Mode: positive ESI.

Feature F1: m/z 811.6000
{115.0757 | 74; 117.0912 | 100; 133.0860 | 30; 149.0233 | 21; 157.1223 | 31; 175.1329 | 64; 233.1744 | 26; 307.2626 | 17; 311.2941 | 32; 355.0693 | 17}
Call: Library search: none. Formula: undetermined. By mass alone: 117.0912 C6H13O2+, 115.0757 C6H11O2+. It comes off at 42.2 min.

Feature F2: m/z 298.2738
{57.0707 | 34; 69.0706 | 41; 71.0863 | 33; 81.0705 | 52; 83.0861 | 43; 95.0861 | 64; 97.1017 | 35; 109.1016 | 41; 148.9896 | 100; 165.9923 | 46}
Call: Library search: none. Formula: undetermined. By mass alone: 109.1016 C8H13+, 97.1017 C7H13+, 95.0861 C7H11+, 83.0861 C6H11+, 81.0705 C6H9+, 71.0863 C5H11+, 69.0706 C5H9+, 57.0707 C4H9+. It comes off at 42.2 min.

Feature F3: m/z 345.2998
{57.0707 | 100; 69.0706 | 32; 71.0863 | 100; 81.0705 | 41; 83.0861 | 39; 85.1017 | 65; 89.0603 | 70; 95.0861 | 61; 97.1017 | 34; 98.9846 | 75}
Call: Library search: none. Formula: undetermined. By mass alone: 97.1017 C7H13+, 95.0861 C7H11+, 89.0603 C4H9O2+, 85.1017 C6H13+, 83.0861 C6H11+, 81.0705 C6H9+, 71.0863 C5H11+, 69.0706 C5H9+, 57.0707 C4H9+. It comes off at 42.2 min.

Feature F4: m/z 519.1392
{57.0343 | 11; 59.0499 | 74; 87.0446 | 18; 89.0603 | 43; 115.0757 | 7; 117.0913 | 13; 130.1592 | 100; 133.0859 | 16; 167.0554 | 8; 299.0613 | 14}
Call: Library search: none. Formula: undetermined. By mass alone: 130.1592 C8H20N+, 117.0913 C6H13O2+, 115.0757 C6H11O2+, 89.0603 C4H9O2+, 87.0446 C4H7O2+, 59.0499 C3H7O+, 57.0343 C3H5O+. It comes off at 42.2 min.

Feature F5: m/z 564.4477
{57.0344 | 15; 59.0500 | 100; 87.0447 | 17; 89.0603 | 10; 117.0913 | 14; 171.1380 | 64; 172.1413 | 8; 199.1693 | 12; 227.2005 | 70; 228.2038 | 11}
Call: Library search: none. Formula: undetermined. By mass alone: 117.0913 C6H13O2+, 89.0603 C4H9O2+, 87.0447 C4H7O2+, 59.0500 C3H7O+, 57.0344 C3H5O+. It comes off at 42.2 min.

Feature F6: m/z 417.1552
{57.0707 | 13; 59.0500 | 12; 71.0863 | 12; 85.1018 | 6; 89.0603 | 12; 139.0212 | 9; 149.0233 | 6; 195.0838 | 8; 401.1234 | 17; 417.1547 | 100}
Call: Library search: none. Formula: undetermined. By mass alone: 89.0603 C4H9O2+, 85.1018 C6H13+, 71.0863 C5H11+, 59.0500 C3H7O+, 57.0707 C4H9+. It comes off at 42.2 min.

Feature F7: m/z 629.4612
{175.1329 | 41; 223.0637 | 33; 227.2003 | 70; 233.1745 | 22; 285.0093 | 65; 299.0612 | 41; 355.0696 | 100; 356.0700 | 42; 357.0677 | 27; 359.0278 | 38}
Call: Reads as siloxane background ion. It comes off at 42.2 min.

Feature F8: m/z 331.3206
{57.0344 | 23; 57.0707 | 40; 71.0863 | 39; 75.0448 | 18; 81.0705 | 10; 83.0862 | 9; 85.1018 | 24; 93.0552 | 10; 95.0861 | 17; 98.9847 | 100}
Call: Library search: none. Formula: undetermined. By mass alone: 95.0861 C7H11+, 93.0552 C3H9O3+, 85.1018 C6H13+, 83.0862 C6H11+, 81.0705 C6H9+, 75.0448 C3H7O2+, 71.0863 C5H11+, 57.0707 C4H9+, 57.0344 C3H5O+. It comes off at 42.3 min.

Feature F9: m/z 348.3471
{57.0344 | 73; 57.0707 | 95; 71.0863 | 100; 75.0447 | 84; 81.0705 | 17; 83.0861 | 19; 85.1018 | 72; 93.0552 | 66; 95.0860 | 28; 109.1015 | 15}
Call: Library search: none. Formula: undetermined. By mass alone: 109.1015 C8H13+, 95.0860 C7H11+, 93.0552 C3H9O3+, 85.1018 C6H13+, 83.0861 C6H11+, 81.0705 C6H9+, 75.0447 C3H7O2+, 71.0863 C5H11+, 57.0707 C4H9+, 57.0344 C3H5O+. It comes off at 42.3 min.

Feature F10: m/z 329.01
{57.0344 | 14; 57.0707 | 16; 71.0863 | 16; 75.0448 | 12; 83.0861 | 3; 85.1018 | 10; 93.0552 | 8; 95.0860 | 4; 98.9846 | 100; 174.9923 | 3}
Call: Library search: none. Formula: undetermined. By mass alone: 93.0552 C3H9O3+, 85.1018 C6H13+, 75.0448 C3H7O2+, 71.0863 C5H11+, 57.0707 C4H9+, 57.0344 C3H5O+. It comes off at 42.4 min.

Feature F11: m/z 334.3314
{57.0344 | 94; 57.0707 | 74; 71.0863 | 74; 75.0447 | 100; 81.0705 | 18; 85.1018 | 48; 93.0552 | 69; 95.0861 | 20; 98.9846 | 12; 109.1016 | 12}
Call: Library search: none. Formula: undetermined. By mass alone: 109.1016 C8H13+, 95.0861 C7H11+, 93.0552 C3H9O3+, 85.1018 C6H13+, 81.0705 C6H9+, 75.0447 C3H7O2+, 71.0863 C5H11+, 57.0707 C4H9+, 57.0344 C3H5O+. It comes off at 42.5 min.

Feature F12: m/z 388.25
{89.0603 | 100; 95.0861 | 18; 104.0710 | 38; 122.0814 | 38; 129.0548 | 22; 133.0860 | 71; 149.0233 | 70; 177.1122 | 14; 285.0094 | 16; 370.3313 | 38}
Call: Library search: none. Formula: undetermined. By mass alone: 122.0814 C4H12NO3+, 104.0710 C4H10NO2+, 95.0861 C7H11+, 89.0603 C4H9O2+. It comes off at 42.5 min.

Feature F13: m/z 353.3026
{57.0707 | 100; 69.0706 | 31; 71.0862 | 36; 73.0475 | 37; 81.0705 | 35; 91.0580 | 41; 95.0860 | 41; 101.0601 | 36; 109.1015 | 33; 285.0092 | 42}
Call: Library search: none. Formula: undetermined. By mass alone: 109.1015 C8H13+, 101.0601 C5H9O2+, 95.0860 C7H11+, 81.0705 C6H9+, 71.0862 C5H11+, 69.0706 C5H9+, 57.0707 C4H9+. It comes off at 42.5 min.

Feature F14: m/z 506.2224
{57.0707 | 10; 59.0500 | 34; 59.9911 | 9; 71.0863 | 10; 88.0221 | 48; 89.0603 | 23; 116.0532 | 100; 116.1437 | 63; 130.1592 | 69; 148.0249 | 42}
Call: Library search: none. Formula: undetermined. By mass alone: 130.1592 C8H20N+, 116.1437 C7H18N+, 89.0603 C4H9O2+, 71.0863 C5H11+, 59.0500 C3H7O+, 57.0707 C4H9+. It comes off at 42.5 min.

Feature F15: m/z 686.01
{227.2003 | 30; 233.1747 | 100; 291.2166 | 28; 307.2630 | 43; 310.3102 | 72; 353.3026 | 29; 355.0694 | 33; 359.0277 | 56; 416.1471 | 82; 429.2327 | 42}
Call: Reads as siloxane background ion. It comes off at 42.5 min.

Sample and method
Organism: Theonella swinhoei
Mass spectrometer: Q Exactive
Preparation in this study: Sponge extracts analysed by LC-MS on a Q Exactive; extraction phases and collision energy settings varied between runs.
Dataset: Theonella swinhoei (white chemotype)
